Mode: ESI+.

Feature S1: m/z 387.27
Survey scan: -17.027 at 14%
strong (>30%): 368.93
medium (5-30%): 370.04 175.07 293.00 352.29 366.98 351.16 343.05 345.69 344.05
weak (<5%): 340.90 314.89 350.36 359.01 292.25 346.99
Ion formula probably C17H35N6O4+. The call may need more than this one scan. Retention time: 28.0 min. Energy setting: 35.

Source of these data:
Organism: Homo sapiens
Instrument: Thermo LTQ XL
Study design: In-gel proteomic characterization of pooled exercise-induced sweat to deepen coverage of the sweat protein content. Pooled sweat was separated on two SDS-PAGE gels with different loading (peptide-based vs protein-based), and gel slices were analysed.
Sample metadata: fraction: gel slice 9; method: gel loaded with 175ug_Peptide; material: sweat; treatment: exercise on treadmill; chromatography: Reversed phase; Easy-Spray PepMap 50µm x 150µm, 100Å, 2µm
Dataset: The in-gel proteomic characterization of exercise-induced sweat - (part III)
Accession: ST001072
